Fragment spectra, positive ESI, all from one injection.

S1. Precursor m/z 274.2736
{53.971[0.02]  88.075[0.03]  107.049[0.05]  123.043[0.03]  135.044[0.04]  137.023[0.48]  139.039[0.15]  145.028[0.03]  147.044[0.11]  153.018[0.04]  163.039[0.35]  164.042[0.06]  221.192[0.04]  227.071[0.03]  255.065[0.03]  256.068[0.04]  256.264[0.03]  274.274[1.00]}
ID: Ion formula probably C16H36NO2+. Retention 9.7 min.

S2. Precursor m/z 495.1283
{55.989[0.04]  68.063[0.04]  97.010[0.05]  137.060[0.07][C8H9O2+]  141.931[0.05]  163.039[0.56][C9H7O3+]  167.070[0.87][C9H11O3+]  207.064[0.08][C11H11O4+]  219.065[0.05][C12H11O4+]  313.105[0.06]  320.797[0.05]  329.065[1.00][C17H13O7+]  329.101[0.08][C18H17O6+]  330.069[0.07]  355.116[0.06][C20H19O6+]  359.079[0.09]}
ID: Ion formula probably C26H23O10+. This scan alone may not settle the call. Confidence 0.53. Retention 9.5 min.

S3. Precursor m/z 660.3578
{75.044[0.09][C3H7O2+]  79.054[0.10][C6H7+]  81.070[0.11][C6H9+]  83.049[0.31][C5H7O+]  85.028[0.12][C4H5O2+]  91.054[0.12][C7H7+]  93.070[1.00][C7H9+]  95.049[0.09][C6H7O+]  95.085[0.12][C7H11+]  107.086[0.14][C8H11+]  111.044[0.28][C6H7O2+]  119.085[0.26][C9H11+]  121.065[0.09][C8H9O+]  121.101[1.00][C9H13+]  131.085[0.12][C10H11+]  135.080[0.17][C9H11O+]  137.060[0.26][C8H9O2+]  137.096[0.09][C9H13O+]  147.080[0.13][C10H11O+]  149.096[0.43][C10H13O+]  167.070[0.26][C9H11O3+]  167.107[0.22][C10H15O2+]  181.049[0.38][C9H9O4+]  203.106[0.12][C13H15O2+]  235.096[0.23][C13H15O4+]  259.134[0.09][C16H19O3+]  295.153[0.23][C16H23O5+]  313.164[0.28][C16H25O6+]}
ID: Ion formula probably C32H54NO13+. Confidence 0.84. Retention 9.8 min.

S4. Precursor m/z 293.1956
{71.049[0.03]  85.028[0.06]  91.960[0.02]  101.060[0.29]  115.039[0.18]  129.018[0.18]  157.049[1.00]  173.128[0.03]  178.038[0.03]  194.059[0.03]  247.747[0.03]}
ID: Low-mass fragments fit 101.060 C5H9O2+, 85.028 C4H5O2+. Retention 9.4 min.

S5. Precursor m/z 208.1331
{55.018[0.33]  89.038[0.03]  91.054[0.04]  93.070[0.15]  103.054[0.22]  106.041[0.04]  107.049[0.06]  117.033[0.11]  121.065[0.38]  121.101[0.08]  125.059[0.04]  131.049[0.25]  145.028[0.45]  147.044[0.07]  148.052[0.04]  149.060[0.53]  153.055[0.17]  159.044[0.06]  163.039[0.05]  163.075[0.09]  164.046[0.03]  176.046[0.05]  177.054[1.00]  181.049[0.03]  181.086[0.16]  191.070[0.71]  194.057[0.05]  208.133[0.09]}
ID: Ion formula probably C12H18NO2+. Some main peaks are unassigned, so the spectrum may be mixed. Retention 9.3 min.

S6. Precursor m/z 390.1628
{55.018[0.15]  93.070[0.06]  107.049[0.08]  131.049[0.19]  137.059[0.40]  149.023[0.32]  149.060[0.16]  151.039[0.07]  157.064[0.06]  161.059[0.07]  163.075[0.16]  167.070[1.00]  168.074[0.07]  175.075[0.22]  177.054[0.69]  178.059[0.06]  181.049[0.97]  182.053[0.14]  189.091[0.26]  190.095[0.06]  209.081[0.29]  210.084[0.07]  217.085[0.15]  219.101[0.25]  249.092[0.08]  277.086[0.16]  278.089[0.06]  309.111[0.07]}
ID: Low-mass fragments fit 107.049 C7H7O+, 93.070 C7H9+, 55.018 C3H3O+. Retention 9.8 min.

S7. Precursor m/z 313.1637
{69.034[0.01]  91.054[1.00][C7H7+]  92.058[0.04]  93.070[0.06][C7H9+]  95.049[0.01]  99.044[0.01]  107.086[0.01]  111.044[0.01]  121.101[0.06][C9H13+]  133.065[0.01]  137.060[0.04]  145.101[0.01]  149.023[0.51][C8H5O3+]  150.027[0.01]  151.038[0.07][C8H7O3+]  161.097[0.02]  163.039[0.11][C9H7O3+]  163.111[0.01]  177.055[0.04]  181.050[0.01]  192.078[0.02]  295.059[0.01]}
ID: Ion C16H25O6+, likely [M+H]+ of C16H24O6; structure open. Confidence 0.85. Retention 9.2 min.

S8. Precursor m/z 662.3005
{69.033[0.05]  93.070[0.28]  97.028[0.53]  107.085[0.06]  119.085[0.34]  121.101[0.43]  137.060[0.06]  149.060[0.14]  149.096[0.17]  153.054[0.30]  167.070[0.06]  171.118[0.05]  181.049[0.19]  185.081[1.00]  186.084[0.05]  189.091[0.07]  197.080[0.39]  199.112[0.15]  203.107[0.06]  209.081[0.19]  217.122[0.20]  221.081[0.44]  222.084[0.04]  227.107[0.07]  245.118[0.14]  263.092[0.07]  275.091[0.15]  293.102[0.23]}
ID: Tentative formulas, best first: C30H48NO15+ 0.71. The first would be C30H44O15 as [M+NH4]+. Assuming C30H48NO15+: peaks explained: 293.102 C15H17O6+, 275.091 C15H15O5+, 263.092 C14H15O5+, 245.118 C15H17O3+, 227.107 C15H15O2+, 221.081 C12H13O4+, 217.122 C14H17O2+, 209.081 C11H13O4+, 203.107 C13H15O2+, 199.112 C14H15O+, 197.080 C10H13O4+, 189.091 C12H13O2+, 185.081 C9H13O4+, 181.049 C9H9O4+, 167.070 C9H11O3+, 153.054 C8H9O3+, 149.096 C10H13O+, 149.060 C9H9O2+, 137.060 C8H9O2+, 121.101 C9H13+, 119.085 C9H11+, 107.085 C8H11+, 97.028 C5H5O2+, 93.070 C7H9+, 69.033 C4H5O+. Retention 9.5 min.

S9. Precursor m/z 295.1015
{57.034[0.03]  73.028[0.05][C3H5O2+]  85.028[0.15][C4H5O2+]  93.070[0.06][C7H9+]  97.028[0.10][C5H5O2+]  115.039[0.23][C5H7O3+]  121.101[0.05][C9H13+]  127.039[0.03]  129.018[0.15][C5H5O4+]  139.004[0.03]  157.049[1.00][C7H9O4+]  158.053[0.12]  198.149[0.03]  244.730[0.03]}
ID: Ion formula probably C11H19O9+. Confidence 0.53. Retention 9.6 min.

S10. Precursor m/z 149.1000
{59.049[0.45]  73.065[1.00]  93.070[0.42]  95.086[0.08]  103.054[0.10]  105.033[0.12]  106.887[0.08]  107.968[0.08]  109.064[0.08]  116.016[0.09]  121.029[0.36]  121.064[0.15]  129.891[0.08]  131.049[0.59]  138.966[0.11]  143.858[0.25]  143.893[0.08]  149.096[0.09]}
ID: Low-mass fragments fit 73.065 C4H9O+, 59.049 C3H7O+. Retention 9.4 min.

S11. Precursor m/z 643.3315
{71.049[0.07][C4H7O+]  79.054[0.13][C6H7+]  81.070[0.08][C6H9+]  83.049[0.38][C5H7O+]  85.028[0.20][C4H5O2+]  93.070[1.00][C7H9+]  95.049[0.13][C6H7O+]  95.085[0.07][C7H11+]  107.085[0.14][C8H11+]  111.044[0.37][C6H7O2+]  119.085[0.16][C9H11+]  121.065[0.07][C8H9O+]  121.101[0.97][C9H13+]  122.105[0.06]  131.086[0.12][C10H11+]  137.059[0.07][C8H9O2+]  149.096[0.39][C10H13O+]  167.070[0.80][C9H11O3+]  167.107[0.13][C10H15O2+]  173.060[0.13][C11H9O2+]  181.049[0.48][C9H9O4+]  191.070[0.65][C11H11O3+]  203.106[0.06][C13H15O2+]  207.065[0.16][C11H11O4+]  213.128[0.07][C15H17O+]  221.081[0.07][C12H13O4+]  295.154[0.14][C16H23O5+]  313.164[0.13][C16H25O6+]}
ID: Ion C32H51O13+, likely [M+H]+ of C32H50O13; structure open. Confidence 0.72. Retention 9.8 min.

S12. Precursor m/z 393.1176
{65.039[0.03]  71.012[0.03]  93.034[0.02]  95.049[0.02]  123.044[0.03]  125.060[0.09][C7H9O2+]  135.044[0.06][C8H7O2+]  137.060[0.09][C8H9O2+]  146.036[0.02]  149.023[0.06][C8H5O3+]  149.060[0.03]  150.027[0.02]  150.067[0.02]  151.039[1.00][C8H7O3+]  152.042[0.06]  153.054[0.15][C8H9O3+]  163.039[0.07][C9H7O3+]  165.054[0.05][C9H9O3+]  167.070[0.11][C9H11O3+]  177.055[0.08][C10H9O3+]  178.062[0.46][C10H10O3+•]  181.049[0.03]  183.065[0.02]  195.065[0.03]  196.072[0.16][C10H12O4+•]  197.044[0.35][C9H9O5+]  265.048[0.02]  343.080[0.02]}
ID: Ion C19H21O9+, likely [M+H]+ of C19H20O9; structure open. Confidence 0.77. Retention 9.5 min.
Chance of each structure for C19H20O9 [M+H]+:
- COc1cc(C(=O)C(CO)Oc2c(OC)cc(C(=O)O)cc2OC)ccc1O (in silico) (0.18)
- none of these (0.82)

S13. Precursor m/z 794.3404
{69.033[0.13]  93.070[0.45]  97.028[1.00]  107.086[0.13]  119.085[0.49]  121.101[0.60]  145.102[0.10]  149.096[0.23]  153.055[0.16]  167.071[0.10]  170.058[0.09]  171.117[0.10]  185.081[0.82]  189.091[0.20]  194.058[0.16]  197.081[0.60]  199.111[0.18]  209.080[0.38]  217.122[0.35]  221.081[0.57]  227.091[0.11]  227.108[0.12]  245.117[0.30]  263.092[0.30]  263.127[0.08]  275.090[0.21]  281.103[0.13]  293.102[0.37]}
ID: Low-mass fragments fit 171.117 C13H15+, 167.071 C9H11O3+, 153.055 C8H9O3+, 149.096 C10H13O+, 145.102 C11H13+, 121.101 C9H13+, 119.085 C9H11+, 107.086 C8H11+, 97.028 C5H5O2+, 93.070 C7H9+, 69.033 C4H5O+. Retention 9.3 min.

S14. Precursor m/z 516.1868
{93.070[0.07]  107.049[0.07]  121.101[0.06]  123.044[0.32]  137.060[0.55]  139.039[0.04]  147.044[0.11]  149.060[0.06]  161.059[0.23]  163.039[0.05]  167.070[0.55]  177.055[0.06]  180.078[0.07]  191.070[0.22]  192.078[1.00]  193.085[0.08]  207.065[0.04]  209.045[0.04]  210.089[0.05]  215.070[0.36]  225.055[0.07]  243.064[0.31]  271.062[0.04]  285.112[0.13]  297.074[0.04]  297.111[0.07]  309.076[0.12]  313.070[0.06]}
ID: Tentative formulas, best first: C26H30NO10+ 0.60; C27H34NO5S2+ 0.14; C21H35NNaO10S+ 0.10. Assuming C26H30NO10+: assigned ions: 313.070 C17H13O6+, 309.076 C18H13O5+, 297.111 C18H17O4+, 297.074 C17H13O5+, 285.112 C17H17O4+, 243.064 C14H11O4+, 225.055 C14H9O3+, 215.070 C13H11O3+, 207.065 C11H11O4+, 193.085 C11H13O3+, 191.070 C11H11O3+, 177.055 C10H9O3+, 167.070 C9H11O3+, 163.039 C9H7O3+, 161.059 C10H9O2+, 149.060 C9H9O2+, 147.044 C9H7O2+, 139.039 C7H7O3+, 137.060 C8H9O2+, 123.044 C7H7O2+, 121.101 C9H13+, 107.049 C7H7O+, 93.070 C7H9+. Retention 9.2 min.

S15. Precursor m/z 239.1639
{59.049[0.27][C3H7O+]  67.054[0.05][C5H7+]  83.049[0.06][C5H7O+]  95.049[0.10][C6H7O+]  99.044[0.09][C5H7O2+]  105.033[1.00][C7H5O+]  106.037[0.07]  140.047[0.09]  163.075[0.67]  207.065[0.14]}
ID: Ion C14H23O3+, likely [M+H]+ of C14H22O3; structure open. This scan alone may not settle the call. Confidence 0.70. Retention 9.6 min.

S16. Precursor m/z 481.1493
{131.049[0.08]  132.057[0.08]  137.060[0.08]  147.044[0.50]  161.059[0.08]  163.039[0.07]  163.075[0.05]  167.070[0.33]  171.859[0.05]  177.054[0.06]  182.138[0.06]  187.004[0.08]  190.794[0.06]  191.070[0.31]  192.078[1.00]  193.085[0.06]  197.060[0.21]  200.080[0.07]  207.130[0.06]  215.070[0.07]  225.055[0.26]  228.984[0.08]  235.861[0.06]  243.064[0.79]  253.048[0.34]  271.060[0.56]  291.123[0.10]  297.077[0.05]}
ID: Tentative formulas, best first: C26H25O9+ 0.89. Assuming C26H25O9+: main product ions: 291.123 C16H19O5+, 271.060 C15H11O5+, 253.048 C15H9O4+, 243.064 C14H11O4+, 225.055 C14H9O3+, 215.070 C13H11O3+, 197.060 C13H9O2+, 193.085 C11H13O3+, 191.070 C11H11O3+, 177.054 C10H9O3+, 167.070 C9H11O3+, 163.075 C10H11O2+, 163.039 C9H7O3+, 161.059 C10H9O2+, 147.044 C9H7O2+, 137.060 C8H9O2+, 131.049 C9H7O+. Retention 9.7 min.

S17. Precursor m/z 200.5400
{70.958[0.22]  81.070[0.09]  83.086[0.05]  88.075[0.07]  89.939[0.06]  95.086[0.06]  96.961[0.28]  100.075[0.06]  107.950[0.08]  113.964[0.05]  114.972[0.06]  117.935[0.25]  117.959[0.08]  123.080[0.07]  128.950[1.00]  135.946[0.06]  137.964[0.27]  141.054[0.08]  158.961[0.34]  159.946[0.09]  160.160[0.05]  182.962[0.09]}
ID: Likely inorganic or metal-containing ion. Confidence 0.65. Retention 9.3 min.

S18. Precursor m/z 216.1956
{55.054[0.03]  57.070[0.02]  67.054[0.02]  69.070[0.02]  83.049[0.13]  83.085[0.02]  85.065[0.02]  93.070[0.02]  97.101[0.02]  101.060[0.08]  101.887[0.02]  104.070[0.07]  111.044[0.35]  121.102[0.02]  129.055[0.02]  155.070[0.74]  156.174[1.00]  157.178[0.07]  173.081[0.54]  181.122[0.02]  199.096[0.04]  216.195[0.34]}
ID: Ion formula probably C12H26NO2+. Retention 9.4 min.

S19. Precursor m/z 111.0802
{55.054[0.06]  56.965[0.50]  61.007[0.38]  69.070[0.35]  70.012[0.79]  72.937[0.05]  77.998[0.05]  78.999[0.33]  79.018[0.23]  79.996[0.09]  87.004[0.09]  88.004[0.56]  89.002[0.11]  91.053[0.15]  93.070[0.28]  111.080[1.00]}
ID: Ion C7H11O+, likely [M+H]+ of C7H10O; structure open. Some main peaks are unassigned, so the spectrum may be mixed. Retention 9.2 min.

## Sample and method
Organisms in the study include: Bacteria, Fungi
Instrument: Q Exactive Plus
Material: wood shavings extract
Extract: 50% methanol soak
Method: reverse phase LC-MS/MS, Q Exactive Plus
Study: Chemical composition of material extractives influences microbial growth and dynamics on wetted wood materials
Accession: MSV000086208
